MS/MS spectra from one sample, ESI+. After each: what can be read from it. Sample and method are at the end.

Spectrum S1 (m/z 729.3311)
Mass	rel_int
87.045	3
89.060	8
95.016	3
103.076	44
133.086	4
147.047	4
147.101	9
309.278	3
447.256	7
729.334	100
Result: Low-mass fragments fit 89.060 C4H9O2+, 87.045 C4H7O2+. Retention time: 558 s.

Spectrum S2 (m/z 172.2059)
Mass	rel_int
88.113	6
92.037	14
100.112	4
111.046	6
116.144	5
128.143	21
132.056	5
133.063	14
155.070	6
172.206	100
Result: Tentative composition C11H26N+. This scan alone may not settle the call. Retention time: 570 s.

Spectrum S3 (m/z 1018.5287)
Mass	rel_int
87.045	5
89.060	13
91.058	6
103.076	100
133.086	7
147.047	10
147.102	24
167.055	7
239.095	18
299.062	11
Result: Low-mass fragments fit 89.060 C4H9O2+, 87.045 C4H7O2+. Retention time: 577 s.

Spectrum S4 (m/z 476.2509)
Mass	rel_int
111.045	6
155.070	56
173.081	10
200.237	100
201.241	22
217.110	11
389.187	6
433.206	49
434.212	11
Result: Ranked ion formulas (unconfirmed): C22H38NO10+ 0.28. Retention time: 592 s.

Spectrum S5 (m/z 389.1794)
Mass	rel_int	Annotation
83.050	7	C5H7O+
111.044	15	C6H7O2+
127.075	6	C7H11O2+
149.023	66	C8H5O3+
155.070	100
156.074	11
167.034	7	C8H7O4+
173.081	30
217.107	19	C10H17O5+
389.180	40	C18H29O9+ (precursor)
Result: Tentatively 1,4,7,14,17-pentaoxacyclotricosane-8,13,18,23-tetrone, O=C1CCCCC(=O)OCCOC(=O)CCCCC(=O)OCCOCCO1 (C18H28O9, [M+H]+). Confidence 0.65. Retention time: 606 s.
Possible structures for C18H28O9 [M+H]+ (probability): 0.65 1,4,7,14,17-pentaoxacyclotricosane-8,13,18,23-tetrone, O=C1CCCCC(=O)OCCOC(=O)CCCCC(=O)OCCOCCO1; 0.35 not listed

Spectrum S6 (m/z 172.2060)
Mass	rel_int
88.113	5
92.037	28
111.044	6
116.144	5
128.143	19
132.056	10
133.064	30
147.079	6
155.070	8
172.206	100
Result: Tentative composition C11H26N+. This spectrum alone may not be enough to confirm it. Retention time: 610 s.

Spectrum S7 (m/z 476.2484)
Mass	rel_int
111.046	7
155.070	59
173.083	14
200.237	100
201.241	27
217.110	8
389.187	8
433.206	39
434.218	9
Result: Low-mass fragments fit 111.046 C6H7O2+. Ranked ion formulas (unconfirmed): C22H38NO10+ 0.19. Retention time: 618 s.

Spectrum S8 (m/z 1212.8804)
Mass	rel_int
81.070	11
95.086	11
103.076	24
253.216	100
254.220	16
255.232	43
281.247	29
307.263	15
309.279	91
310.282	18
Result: Low-mass fragments fit 95.086 C7H11+, 81.070 C6H9+. Retention time: 622 s.

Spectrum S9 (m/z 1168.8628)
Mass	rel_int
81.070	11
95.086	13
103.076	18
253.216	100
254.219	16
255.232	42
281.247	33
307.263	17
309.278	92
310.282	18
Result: Low-mass fragments fit 95.086 C7H11+, 81.070 C6H9+. Retention time: 623 s.

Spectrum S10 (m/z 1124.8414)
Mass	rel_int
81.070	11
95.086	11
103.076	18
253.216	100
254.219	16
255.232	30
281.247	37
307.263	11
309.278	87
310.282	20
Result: Low-mass fragments fit 95.086 C7H11+, 81.070 C6H9+. Retention time: 623 s.

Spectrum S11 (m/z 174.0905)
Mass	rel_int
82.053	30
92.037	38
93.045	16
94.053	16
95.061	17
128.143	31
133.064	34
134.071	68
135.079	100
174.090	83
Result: No annotation. Retention time: 623 s.

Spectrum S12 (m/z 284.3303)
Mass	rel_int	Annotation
99.081	3
102.128	2	C6H16N+
116.972	2
172.208	2
186.222	23	C12H28N+
187.228	4
233.900	4
238.883	2
261.895	3
284.331	100	C19H42N+ (precursor)
Result: Tentative composition C19H42N+. This scan alone may not settle the call. Confidence 0.79. Retention time: 625 s.

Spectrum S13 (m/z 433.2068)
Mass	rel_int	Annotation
83.050	6	C5H7O+
111.044	15	C6H7O2+
127.075	4	C7H11O2+
129.055	4	C6H9O3+
155.070	100
156.074	9
173.081	21
217.107	16	C10H17O5+
389.180	8	C18H29O9+
433.207	32	C20H33O10+ (precursor)
Result: Tentatively 1,4,7,14,17,20-hexaoxacyclohexacosane-8,13,21,26-tetrone, O=C1CCCCC(=O)OCCOCCOC(=O)CCCCC(=O)OCCOCCO1 (C20H32O10, [M+H]+). Confidence 0.67. Retention time: 625 s.
Possible structures for C20H32O10 [M+H]+ (probability): 0.67 1,4,7,14,17,20-hexaoxacyclohexacosane-8,13,21,26-tetrone, O=C1CCCCC(=O)OCCOCCOC(=O)CCCCC(=O)OCCOCCO1; 0.33 not listed

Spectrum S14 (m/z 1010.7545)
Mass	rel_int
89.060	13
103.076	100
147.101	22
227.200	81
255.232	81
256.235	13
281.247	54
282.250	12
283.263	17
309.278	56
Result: Low-mass fragments fit 89.060 C4H9O2+. Retention time: 626 s.

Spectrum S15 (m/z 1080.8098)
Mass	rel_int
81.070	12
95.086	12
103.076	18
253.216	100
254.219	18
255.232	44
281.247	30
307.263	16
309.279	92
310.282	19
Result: Low-mass fragments fit 95.086 C7H11+, 81.070 C6H9+. Retention time: 627 s.

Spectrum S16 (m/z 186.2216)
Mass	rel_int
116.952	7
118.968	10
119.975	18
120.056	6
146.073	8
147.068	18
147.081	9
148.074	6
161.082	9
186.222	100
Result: Tentative composition C12H28N+. May be an in-source fragment. Retention time: 628 s.

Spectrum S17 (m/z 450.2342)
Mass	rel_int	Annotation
83.050	5	C5H7O+
111.044	13	C6H7O2+
155.070	100
156.074	10
173.081	23
217.107	17	C10H17O5+
389.180	10	C18H29O9+
433.207	76	C20H33O10+
434.210	22
Result: [M+NH4]+ of C20H32O10, probably 1,4,7,14,17,20-hexaoxacyclohexacosane-8,13,21,26-tetrone, O=C1CCCCC(=O)OCCOCCOC(=O)CCCCC(=O)OCCOCCO1. Confidence 0.74. Retention time: 631 s.
Possible structures for C20H32O10 [M+NH4]+ (probability): 0.74 1,4,7,14,17,20-hexaoxacyclohexacosane-8,13,21,26-tetrone, O=C1CCCCC(=O)OCCOCCOC(=O)CCCCC(=O)OCCOCCO1; 0.26 not listed

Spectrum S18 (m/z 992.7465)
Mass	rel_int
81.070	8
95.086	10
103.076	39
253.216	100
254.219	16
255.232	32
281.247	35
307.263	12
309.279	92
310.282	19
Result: Low-mass fragments fit 95.086 C7H11+, 81.070 C6H9+. Retention time: 631 s.

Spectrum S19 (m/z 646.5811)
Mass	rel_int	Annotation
81.071	15	C6H9+
89.061	15
103.076	90	C5H11O2+
200.237	100	C13H30N+
201.243	11
269.246	48	C17H33O2+
281.252	44
295.268	33
307.267	11	C20H35O2+
309.283	16	C20H37O2+
Result: Tentative composition C41H76NO4+. This scan alone may not settle the call. Confidence 0.69. Retention time: 632 s.

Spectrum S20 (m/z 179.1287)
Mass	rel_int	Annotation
95.061	30	C5H7N2+
97.076	17	C5H9N2+
110.072	19	C5H8N3+
112.087	16	C5H10N3+
122.072	14	C6H8N3+
136.087	24	C7H10N3+
137.082	100	C6H9N4+
138.102	25	C7H12N3+
139.098	15	C6H11N4+
179.129	30	C9H15N4+ (precursor)
Result: The ion is C9H15N4+. This scan alone may not settle the call. Confidence 0.93. Retention time: 632 s.

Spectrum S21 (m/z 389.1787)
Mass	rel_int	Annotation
83.050	7	C5H7O+
111.044	14	C6H7O2+
127.075	6	C7H11O2+
149.023	76	C8H5O3+
155.070	100
156.073	11
167.034	9	C8H7O4+
173.081	33
217.107	17	C10H17O5+
389.180	39	C18H29O9+ (precursor)
Result: Tentatively 1,4,7,14,17-pentaoxacyclotricosane-8,13,18,23-tetrone, O=C1CCCCC(=O)OCCOC(=O)CCCCC(=O)OCCOCCO1 (C18H28O9, [M+H]+). Confidence 0.65. Retention time: 632 s.
Possible structures for C18H28O9 [M+H]+ (probability): 0.65 1,4,7,14,17-pentaoxacyclotricosane-8,13,18,23-tetrone, O=C1CCCCC(=O)OCCOC(=O)CCCCC(=O)OCCOCCO1; 0.35 not listed

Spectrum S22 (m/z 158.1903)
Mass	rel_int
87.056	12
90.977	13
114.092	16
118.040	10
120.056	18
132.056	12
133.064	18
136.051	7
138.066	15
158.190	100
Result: No confident match or formula. Retention time: 633 s.

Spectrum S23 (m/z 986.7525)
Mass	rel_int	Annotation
85.102	5	C6H13+
87.045	6	C4H7O2+
89.061	8
103.076	36	C5H11O2+
133.088	5
147.102	6	C7H15O3+
247.206	7	C17H27O+
291.231	6	C19H31O2+
309.278	100	C20H37O2+
310.282	21
Result: Tentative composition C55H104NO13+. Confidence 0.53. Retention time: 633 s.
Possible structures for C55H100O13 [M+NH4]+ (probability): 0.17 CCCCCCCCC=CCCCCCCCC(=O)OCCOCCOCCOCCOCCOCCOCCOCCOCCOCCOCCOc1ccc(CCCCCCCCC)cc1 (in silico); 0.83 not listed

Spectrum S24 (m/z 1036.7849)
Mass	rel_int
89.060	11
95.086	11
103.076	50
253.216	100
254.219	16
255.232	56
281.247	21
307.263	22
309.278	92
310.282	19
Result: Low-mass fragments fit 95.086 C7H11+, 89.060 C4H9O2+. Retention time: 634 s.

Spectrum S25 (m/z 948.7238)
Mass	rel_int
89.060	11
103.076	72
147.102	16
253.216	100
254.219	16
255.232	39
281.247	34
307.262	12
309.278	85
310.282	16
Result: Low-mass fragments fit 89.060 C4H9O2+. Retention time: 635 s.

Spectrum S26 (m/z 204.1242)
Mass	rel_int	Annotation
113.964	41
122.072	58	C6H8N3+
124.087	28	C6H10N3+
136.087	33	C7H10N3+
161.082	28	C8H9N4+
162.105	31
163.098	95	C8H11N4+
164.095	40	C7H10N5+
187.098	26	C10H11N4+
204.124	100	C10H14N5+ (precursor)
Result: Tentative composition C10H14N5+. Confidence 0.77. Retention time: 636 s.

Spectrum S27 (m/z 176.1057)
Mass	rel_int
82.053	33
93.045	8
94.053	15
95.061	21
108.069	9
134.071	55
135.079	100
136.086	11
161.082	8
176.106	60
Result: Tentative composition C11H14NO+. This scan alone may not settle the call. Retention time: 641 s.

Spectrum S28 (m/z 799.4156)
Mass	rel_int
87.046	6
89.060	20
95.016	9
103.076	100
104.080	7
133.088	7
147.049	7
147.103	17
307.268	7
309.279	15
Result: Low-mass fragments fit 89.060 C4H9O2+, 87.046 C4H7O2+. Retention time: 641 s.

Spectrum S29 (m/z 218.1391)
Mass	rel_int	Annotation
110.072	36
136.087	48
137.082	35	C5H13O4+
155.070	49
172.133	64	C9H18NO2+
173.081	39
176.096	26
177.113	40	C8H17O4+
178.111	27
218.139	100	C10H20NO4+ (precursor)
Result: Tentative composition C10H20NO4+. Confidence 0.85. Retention time: 645 s.

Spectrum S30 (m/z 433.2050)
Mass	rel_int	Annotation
83.050	6	C5H7O+
111.044	14	C6H7O2+
129.055	5	C6H9O3+
155.070	100
156.074	10
173.081	20
217.107	16	C10H17O5+
389.180	8	C18H29O9+
433.206	34	C20H33O10+ (precursor)
Result: Tentatively 1,4,7,14,17,20-hexaoxacyclohexacosane-8,13,21,26-tetrone, O=C1CCCCC(=O)OCCOCCOC(=O)CCCCC(=O)OCCOCCO1 (C20H32O10, [M+H]+). Confidence 0.67. Retention time: 648 s.
Possible structures for C20H32O10 [M+H]+ (probability): 0.67 1,4,7,14,17,20-hexaoxacyclohexacosane-8,13,21,26-tetrone, O=C1CCCCC(=O)OCCOCCOC(=O)CCCCC(=O)OCCOCCO1; 0.33 not listed

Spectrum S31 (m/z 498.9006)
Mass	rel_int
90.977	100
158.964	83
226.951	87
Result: Probably not a sample metabolite as such: salt cluster ion, C7H3O10F6Na6+. Confidence 0.96. Retention time: 649 s.

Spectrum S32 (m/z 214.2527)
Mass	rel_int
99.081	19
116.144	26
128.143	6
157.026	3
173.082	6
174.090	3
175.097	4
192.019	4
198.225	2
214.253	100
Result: Tentative composition C14H32N+. This scan alone may not settle the call. Retention time: 649 s.

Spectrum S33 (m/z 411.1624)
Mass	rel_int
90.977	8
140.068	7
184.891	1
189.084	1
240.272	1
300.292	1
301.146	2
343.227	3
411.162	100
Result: Tentative composition C18H28NaO9+. Another ion of the same compound would help confirm this. Retention time: 649 s.

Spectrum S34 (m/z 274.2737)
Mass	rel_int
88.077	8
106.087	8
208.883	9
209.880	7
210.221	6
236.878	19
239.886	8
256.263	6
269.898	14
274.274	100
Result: The ion is C16H36NO2+. This scan alone may not settle the call. Retention time: 652 s.

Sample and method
Organism or sample type: Homo sapiens
Instrument: Q Exactive
Study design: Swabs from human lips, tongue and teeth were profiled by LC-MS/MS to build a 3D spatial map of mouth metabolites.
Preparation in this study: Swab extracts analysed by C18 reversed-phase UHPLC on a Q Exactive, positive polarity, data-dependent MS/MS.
Method: C18 RP-UHPLC, Q Exactive, positive mode
Material: mouth swab
Title: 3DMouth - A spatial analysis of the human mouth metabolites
